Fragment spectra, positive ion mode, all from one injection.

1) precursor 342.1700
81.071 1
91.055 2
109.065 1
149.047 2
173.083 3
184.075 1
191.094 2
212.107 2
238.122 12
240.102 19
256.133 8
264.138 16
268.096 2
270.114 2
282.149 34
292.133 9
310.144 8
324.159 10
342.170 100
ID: Composition C20H24NO4+; not identified further. Retention 2.4 min.

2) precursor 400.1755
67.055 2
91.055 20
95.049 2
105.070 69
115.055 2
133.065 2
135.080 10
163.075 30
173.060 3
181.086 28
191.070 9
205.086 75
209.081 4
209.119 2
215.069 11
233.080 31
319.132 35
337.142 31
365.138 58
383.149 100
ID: Ion formula probably C22H26NO6+. Confidence 0.52. Retention 2.4 min.
Peak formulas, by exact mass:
- 91.055 C7H7+
- 105.070 C8H9+
- 135.080 C9H11O+
- 163.075 C10H11O2+
- 181.086 C10H13O3+
- 191.070 C11H11O3+
- 205.086 C12H13O3+
- 209.081 C11H13O4+
- 365.138 C22H21O5+
- 383.149 C22H23O6+

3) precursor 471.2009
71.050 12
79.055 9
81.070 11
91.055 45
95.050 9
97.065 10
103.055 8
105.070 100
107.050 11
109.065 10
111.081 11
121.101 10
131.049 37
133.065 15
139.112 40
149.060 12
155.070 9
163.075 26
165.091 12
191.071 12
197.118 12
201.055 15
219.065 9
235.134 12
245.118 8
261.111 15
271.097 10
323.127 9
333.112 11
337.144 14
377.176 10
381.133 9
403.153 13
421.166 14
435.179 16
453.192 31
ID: Ion formula probably C26H31O8+. Confidence 0.88. Retention 2.4 min.
Peak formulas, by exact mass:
- 71.050 C4H7O+
- 79.055 C6H7+
- 81.070 C6H9+
- 91.055 C7H7+
- 95.050 C6H7O+
- 97.065 C6H9O+
- 103.055 C8H7+
- 105.070 C8H9+
- 107.050 C7H7O+
- 109.065 C7H9O+
- 111.081 C7H11O+
- 121.101 C9H13+
- 131.049 C9H7O+
- 133.065 C9H9O+
- 139.112 C9H15O+
- 149.060 C9H9O2+
- 155.070 C8H11O3+
- 163.075 C10H11O2+
- 165.091 C10H13O2+
- 191.071 C11H11O3+
- 197.118 C11H17O3+
- 201.055 C12H9O3+
- 219.065 C12H11O4+
- 235.134 C14H19O3+
- 245.118 C15H17O3+
- 271.097 C16H15O4+
- 337.144 C21H21O4+
- 377.176 C24H25O4+
- 381.133 C22H21O6+
- 421.166 C25H25O6+
- 453.192 C26H29O7+

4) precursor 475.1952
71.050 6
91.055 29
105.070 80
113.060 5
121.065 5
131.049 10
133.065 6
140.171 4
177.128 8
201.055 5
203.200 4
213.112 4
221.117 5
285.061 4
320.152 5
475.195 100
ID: Fragments with one fitting formula: 105.070 C8H9+, 91.055 C7H7+. Commonly read as 91.055 (benzyl or tropylium), though other structures fit. Retention 2.4 min.

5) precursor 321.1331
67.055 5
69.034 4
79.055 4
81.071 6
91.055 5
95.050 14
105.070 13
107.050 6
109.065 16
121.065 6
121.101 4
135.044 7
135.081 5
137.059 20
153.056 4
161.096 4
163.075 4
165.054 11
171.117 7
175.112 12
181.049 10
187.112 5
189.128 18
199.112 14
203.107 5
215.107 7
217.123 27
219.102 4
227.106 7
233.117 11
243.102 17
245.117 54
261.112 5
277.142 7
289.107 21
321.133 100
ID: C17H21O6+; most likely C17H20O6 as [M+H]+. No structure assigned. Confidence 0.83. Retention 2.4 min.
Peak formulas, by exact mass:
- 67.055 C5H7+
- 69.034 C4H5O+
- 79.055 C6H7+
- 81.071 C6H9+
- 91.055 C7H7+
- 95.050 C6H7O+
- 105.070 C8H9+
- 107.050 C7H7O+
- 109.065 C7H9O+
- 121.065 C8H9O+
- 121.101 C9H13+
- 135.044 C8H7O2+
- 135.081 C9H11O+
- 137.059 C8H9O2+
- 153.056 C8H9O3+
- 163.075 C10H11O2+
- 165.054 C9H9O3+
- 171.117 C13H15+
- 175.112 C12H15O+
- 187.112 C13H15O+
- 189.128 C13H17O+
- 199.112 C14H15O+
- 203.107 C13H15O2+
- 215.107 C14H15O2+
- 217.123 C14H17O2+
- 219.102 C13H15O3+
- 243.102 C15H15O3+
- 261.112 C15H17O4+
- 289.107 C16H17O5+
- 321.133 C17H21O6+ precursor
Candidates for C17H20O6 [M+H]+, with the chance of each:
- 0.15 Oidiolactone A, COC1OC(=O)C=C2C3(C)CCCC4(C)C(=O)OC(C43)C3OC213
- 0.10 Oidiolactone I, COC(=O)C=C1C2(C)CCCC3(C)C(=O)OC(C32)C2OC12C=O
- 0.04 COC(=O)OC1CC(C)=C2C(=O)C=C(C)C2C2OC(=O)C(C)C12
- 0.04 COC1(C)C(=O)C(Oc2cc(C)cc(O)c2C)=C(C)C(=O)C1O
- 0.67 not listed

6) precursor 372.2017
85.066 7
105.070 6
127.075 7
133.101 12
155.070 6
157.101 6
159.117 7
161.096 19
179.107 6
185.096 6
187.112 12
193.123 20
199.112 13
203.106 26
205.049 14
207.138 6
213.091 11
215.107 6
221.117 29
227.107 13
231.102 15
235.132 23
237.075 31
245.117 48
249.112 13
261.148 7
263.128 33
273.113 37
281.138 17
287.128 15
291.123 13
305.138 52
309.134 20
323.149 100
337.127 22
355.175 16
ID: C18H30NO7+; most likely C18H26O7 as [M+NH4]+. No structure assigned. Retention 2.4 min.

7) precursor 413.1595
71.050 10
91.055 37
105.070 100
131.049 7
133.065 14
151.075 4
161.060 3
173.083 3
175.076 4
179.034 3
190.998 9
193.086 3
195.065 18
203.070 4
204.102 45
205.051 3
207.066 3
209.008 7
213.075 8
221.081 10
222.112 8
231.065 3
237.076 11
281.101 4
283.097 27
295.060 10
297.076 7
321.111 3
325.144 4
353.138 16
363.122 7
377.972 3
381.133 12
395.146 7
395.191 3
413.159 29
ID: Ion formula probably C23H25O7+. Confidence 0.78. Retention 2.5 min.
Peak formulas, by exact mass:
- 71.050 C4H7O+
- 91.055 C7H7+
- 105.070 C8H9+
- 131.049 C9H7O+
- 133.065 C9H9O+
- 195.065 C10H11O4+
- 221.081 C12H13O4+
- 237.076 C12H13O5+
- 283.097 C17H15O4+
- 297.076 C17H13O5+
- 381.133 C22H21O6+
- 413.159 C23H25O7+ precursor

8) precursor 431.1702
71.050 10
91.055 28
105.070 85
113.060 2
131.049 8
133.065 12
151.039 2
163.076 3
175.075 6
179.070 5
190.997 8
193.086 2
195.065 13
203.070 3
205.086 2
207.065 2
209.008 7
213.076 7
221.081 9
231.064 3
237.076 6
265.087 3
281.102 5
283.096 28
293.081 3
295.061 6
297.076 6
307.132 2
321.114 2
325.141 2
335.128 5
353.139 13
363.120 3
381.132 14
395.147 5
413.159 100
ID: Ion formula probably C23H27O8+. Retention 2.5 min.

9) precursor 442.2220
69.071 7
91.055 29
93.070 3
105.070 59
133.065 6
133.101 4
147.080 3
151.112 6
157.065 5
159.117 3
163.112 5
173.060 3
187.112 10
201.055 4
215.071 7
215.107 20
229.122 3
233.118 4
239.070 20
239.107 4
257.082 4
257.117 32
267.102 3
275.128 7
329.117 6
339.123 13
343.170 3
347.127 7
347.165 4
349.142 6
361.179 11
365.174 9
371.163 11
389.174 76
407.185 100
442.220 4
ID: Ion formula probably C25H32NO6+. Retention 2.5 min.

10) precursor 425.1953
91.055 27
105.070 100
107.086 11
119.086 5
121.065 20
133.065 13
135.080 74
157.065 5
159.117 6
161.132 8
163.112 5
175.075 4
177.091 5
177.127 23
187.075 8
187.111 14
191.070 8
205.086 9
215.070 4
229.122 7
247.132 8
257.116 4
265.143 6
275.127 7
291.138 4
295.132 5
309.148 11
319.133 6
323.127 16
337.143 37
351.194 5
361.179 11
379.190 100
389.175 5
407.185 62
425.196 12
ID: C25H29O6+; most likely C25H28O6 as [M+H]+. No structure assigned. This scan alone may not settle the call. Confidence 0.81. Retention 2.5 min.
Peak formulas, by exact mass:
- 91.055 C7H7+
- 105.070 C8H9+
- 107.086 C8H11+
- 119.086 C9H11+
- 121.065 C8H9O+
- 133.065 C9H9O+
- 135.080 C9H11O+
- 157.065 C11H9O+
- 159.117 C12H15+
- 161.132 C12H17+
- 163.112 C11H15O+
- 177.091 C11H13O2+
- 177.127 C12H17O+
- 205.086 C12H13O3+
- 229.122 C15H17O2+
- 319.133 C21H19O3+
- 389.175 C25H25O4+
- 425.196 C25H29O6+ precursor

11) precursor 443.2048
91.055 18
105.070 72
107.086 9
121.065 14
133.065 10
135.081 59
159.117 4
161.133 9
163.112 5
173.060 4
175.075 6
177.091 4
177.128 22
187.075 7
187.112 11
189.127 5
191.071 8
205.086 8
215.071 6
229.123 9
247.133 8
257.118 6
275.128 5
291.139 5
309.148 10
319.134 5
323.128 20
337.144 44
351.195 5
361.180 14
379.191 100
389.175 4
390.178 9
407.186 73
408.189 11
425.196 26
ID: C25H31O7+; most likely C25H30O7 as [M+H]+. No structure assigned. Confidence 0.86. Retention 2.5 min.
Peak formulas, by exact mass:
- 91.055 C7H7+
- 105.070 C8H9+
- 107.086 C8H11+
- 121.065 C8H9O+
- 133.065 C9H9O+
- 135.081 C9H11O+
- 161.133 C12H17+
- 163.112 C11H15O+
- 175.075 C11H11O2+
- 177.091 C11H13O2+
- 177.128 C12H17O+
- 187.112 C13H15O+
- 189.127 C13H17O+
- 191.071 C11H11O3+
- 205.086 C12H13O3+
- 215.071 C13H11O3+
- 229.123 C15H17O2+
- 247.133 C15H19O3+
- 257.118 C16H17O3+
- 275.128 C16H19O4+
- 291.139 C20H19O2+
- 323.128 C20H19O4+
- 337.144 C21H21O4+
- 351.195 C23H27O3+
- 361.180 C24H25O3+
- 379.191 C24H27O4+
- 407.186 C25H27O5+
- 425.196 C25H29O6+

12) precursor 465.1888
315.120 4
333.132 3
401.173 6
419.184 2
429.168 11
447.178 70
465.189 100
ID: Ranked ion formulas (unconfirmed): C25H30NaO7+ (92% of fragment height); C22H34KO8+ (92% of fragment height). Retention 2.5 min.

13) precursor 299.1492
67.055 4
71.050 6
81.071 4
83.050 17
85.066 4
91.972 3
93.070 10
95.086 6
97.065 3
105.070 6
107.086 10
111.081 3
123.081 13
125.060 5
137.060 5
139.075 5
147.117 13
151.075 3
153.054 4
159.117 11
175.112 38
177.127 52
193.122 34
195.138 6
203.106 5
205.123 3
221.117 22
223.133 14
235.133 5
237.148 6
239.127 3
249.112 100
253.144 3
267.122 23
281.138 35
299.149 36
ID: C15H23O6+; most likely C15H22O6 as [M+H]+. No structure assigned. Retention 2.5 min.

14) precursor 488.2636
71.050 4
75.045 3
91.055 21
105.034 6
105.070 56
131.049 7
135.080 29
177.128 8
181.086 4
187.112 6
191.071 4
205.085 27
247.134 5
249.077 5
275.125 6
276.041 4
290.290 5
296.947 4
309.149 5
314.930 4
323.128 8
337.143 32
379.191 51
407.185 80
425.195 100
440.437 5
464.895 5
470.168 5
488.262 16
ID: Fragments with one fitting formula: 105.070 C8H9+, 91.055 C7H7+. Commonly read as 91.055 (benzyl or tropylium), though other structures fit. Retention 2.5 min.

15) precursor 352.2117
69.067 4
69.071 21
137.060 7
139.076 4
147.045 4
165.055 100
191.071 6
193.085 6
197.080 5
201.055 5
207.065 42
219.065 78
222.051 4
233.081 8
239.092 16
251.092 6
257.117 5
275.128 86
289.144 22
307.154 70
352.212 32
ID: Ion formula probably C19H30NO5+. Confidence 0.66. Retention 2.5 min.
Peak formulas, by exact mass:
- 69.071 C5H9+
- 137.060 C8H9O2+
- 165.055 C9H9O3+
- 191.071 C11H11O3+
- 239.092 C12H15O5+
- 251.092 C13H15O5+
- 257.117 C16H17O3+
- 275.128 C16H19O4+
- 289.144 C17H21O4+
- 307.154 C17H23O5+
- 352.212 C19H30NO5+ precursor

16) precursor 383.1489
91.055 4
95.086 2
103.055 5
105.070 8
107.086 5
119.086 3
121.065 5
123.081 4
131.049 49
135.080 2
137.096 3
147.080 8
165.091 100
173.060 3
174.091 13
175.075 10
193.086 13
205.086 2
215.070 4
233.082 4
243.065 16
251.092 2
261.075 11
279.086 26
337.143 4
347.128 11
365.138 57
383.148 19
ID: C22H23O6+; most likely C22H22O6 as [M+H]+. No structure assigned. Confidence 0.87. Retention 2.5 min.
Peak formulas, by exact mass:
- 103.055 C8H7+
- 105.070 C8H9+
- 107.086 C8H11+
- 121.065 C8H9O+
- 131.049 C9H7O+
- 147.080 C10H11O+
- 165.091 C10H13O2+
- 175.075 C11H11O2+
- 193.086 C11H13O3+
- 215.070 C13H11O3+
- 233.082 C13H13O4+
- 279.086 C14H15O6+
- 347.128 C22H19O4+
- 383.148 C22H23O6+ precursor

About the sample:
Species: Secamone ligustrifolia
MS platform: Q Exactive
Sample: extract: ethyl acetate (100%); method: Q Exactive, reverse phase C18, ESI positive; material: leaves
Title: sdiv ecometabolomics toydataset
Tags: ecometabolomics
MassIVE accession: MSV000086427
